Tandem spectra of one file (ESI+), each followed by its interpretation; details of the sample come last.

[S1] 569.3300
# 50-100%
569.3288 [precursor]
# 15-50%
89.0599 [C4H9O2+],125.0963 [C8H13O+],381.2266 [C21H33O6+],409.2211 [C20H34NaO7+]
# 4-15%
55.0549 [C4H7+],67.0547 [C5H7+],69.0250,69.0702 [C5H9+],79.0546 [C6H7+],81.0701 [C6H9+],83.0859 [C6H11+],95.1026,97.1013 [C7H13+],107.0856 [C8H11+],133.0861 [C6H13O3+],183.0991 [C8H16NaO3+],189.1122 [C9H17O4+],211.0945 [C9H16NaO4+],227.1279 [C12H19O4+]
Call: C28H50NaO10+; most likely C28H50O10 as [M+Na]+. No structure assigned. Estimated probability 0.73. RT 275 s.

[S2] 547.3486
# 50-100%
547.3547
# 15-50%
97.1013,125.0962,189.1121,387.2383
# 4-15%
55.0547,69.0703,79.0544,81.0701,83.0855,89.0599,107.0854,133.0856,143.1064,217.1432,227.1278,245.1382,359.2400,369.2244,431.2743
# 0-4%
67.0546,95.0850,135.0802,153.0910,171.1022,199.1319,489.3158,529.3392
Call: Small ions: 171.1022 C9H15O3+, 143.1064 C8H15O2+, 135.0802 C9H11O+, 133.0856 C6H13O3+, 125.0962 C8H13O+, 107.0854 C8H11+, 97.1013 C7H13+, 89.0599 C4H9O2+, 83.0855 C6H11+, 81.0701 C6H9+, 79.0544 C6H7+, 69.0703 C5H9+, 67.0546 C5H7+, 55.0547 C4H7+. Possible markers: 133.0856 (polyethylene glycol unit), 89.0599 (polyethylene glycol unit). RT 275 s.

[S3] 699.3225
# 50-100%
95.0493 [C6H7O+],279.1744 [C20H23O+]
# 15-50%
91.0543 [C7H7+],93.0699 [C7H9+],105.0699 [C8H9+],117.0701 [C9H9+],119.0858 [C9H11+],129.0701 [C10H9+],131.0857 [C10H11+],141.0700 [C11H9+],143.0860 [C11H11+],155.0861 [C12H11+],157.1018 [C12H13+],167.0861 [C13H11+],169.1016 [C13H13+],195.1171 [C15H15+],221.1330 [C17H17+],237.1638 [C18H21+],339.1953 [C22H27O3+],353.2004,371.2104
# 4-15%
67.0546 [C5H7+],79.0546 [C6H7+],107.0858 [C8H11+],147.0804 [C10H11O+],183.1170 [C14H15+],219.1172 [C17H15+],261.1647 [C20H21+]
Call: Best ion formula, uncertain: C34H51O15+. Estimated probability 0.78. RT 276 s.

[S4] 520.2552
# 50-100%
149.0600 [C9H9O2+]
# 15-50%
59.0498 [C3H7O+],105.0338 [C7H5O+],117.0913 [C6H13O2+],149.0239 [C8H5O3+],163.0755 [C10H11O2+],193.0862 [C11H13O3+]
# 4-15%
54.8962,89.0598 [C4H9O2+],95.0852 [C7H11+],123.0805 [C8H11O+],442.6543
Call: Best ion formula, uncertain: C27H38NO9+. Estimated probability 0.56. RT 277 s.

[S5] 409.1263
# 50-100%
261.1100 [C13H18NaO4+],409.1267 [precursor]
# 4-15%
81.0700 [C6H9+],93.0699 [C7H9+],95.0857 [C7H11+],99.0443 [C5H7O2+],105.0337 [C7H5O+],107.0859 [C8H11+],109.1015 [C8H13+],119.0857 [C9H11+],131.0856 [C10H11+],257.0431 [C12H10NaO5+]
# 0-4%
55.0550,67.0546,69.0701,83.0858,95.0491,97.0656,123.0807,123.1167,125.0964,133.1015,159.1166,163.0756,163.1112,189.0171,197.1909,243.1007
Call: Best ion formula, uncertain: C21H22NaO7+. Estimated probability 0.54. RT 277 s.

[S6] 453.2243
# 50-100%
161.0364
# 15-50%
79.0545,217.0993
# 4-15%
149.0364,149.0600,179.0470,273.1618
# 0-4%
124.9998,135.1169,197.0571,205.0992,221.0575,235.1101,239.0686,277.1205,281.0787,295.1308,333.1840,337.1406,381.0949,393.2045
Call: Tentative formulas, best first: C20H38O9P+, score 0.19. Small ions: 79.0545 C6H7+. RT 277 s.

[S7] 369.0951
# 50-100%
177.0549 [C10H9O3+],217.0475 [C10H10NaO4+]
# 15-50%
145.0285 [C9H5O2+],149.0599 [C9H9O2+],161.0599 [C10H9O2+],253.0862 [C16H13O3+],285.1125 [C17H17O4+ loss of CHNaO3]
# 4-15%
105.0336 [C7H5O+],125.0962 [C8H13O+],151.0393 [C8H7O3+],151.0755 [C9H11O2+],163.0755 [C10H11O2+],175.0756 [C11H11O2+],219.0655 [C12H11O4+],245.0812 [C14H13O4+],369.0947 [precursor]
# 0-4%
97.1013,107.0858,117.0337,136.0520,137.0599,189.1122,203.0702,213.0551,221.0606,225.0912,259.0973,299.1276
Call: Best ion formula, uncertain: C18H18NaO7+. Estimated probability 0.58. RT 278 s.

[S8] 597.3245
# 50-100%
597.3255 [precursor]
# 15-50%
97.1013 [C7H13+],125.0963 [C8H13O+],211.0943 [C9H16NaO4+],227.1281 [C12H19O4+],409.2204 [C20H34NaO7+],437.2135
# 4-15%
55.0548 [C4H7+],83.0858 [C6H11+],107.0857 [C8H11+],115.0755 [C6H11O2+],183.1000 [C8H16NaO3+],189.1123 [C9H17O4+],249.1102 [C12H18NaO4+],387.2384 [C20H35O7+]
# 0-4%
67.0546 [C5H7+],69.0701 [C5H9+],79.0545 [C6H7+],81.0700 [C6H9+],89.0599 [C4H9O2+],109.1019 [C8H13+],111.0809 [C7H11O+],135.0802 [C9H11O+],143.1072 [C8H15O2+],153.0909 [C9H13O2+],161.0976,171.1017 [C9H15O3+],464.2906
Call: Best ion formula, uncertain: C29H50NaO11+. RT 278 s.

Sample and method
Organism or sample type: Homo sapiens
Instrument: Q Exactive
Extract: ethanol-water (9:1)
Treatment: bacteriophage therapy with antibiotics
Material: feces swab
Clinical group: Staphylococcus aureus device infection
Method: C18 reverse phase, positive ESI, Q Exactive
Time: day 35
Study: Bacteriophage
Accession: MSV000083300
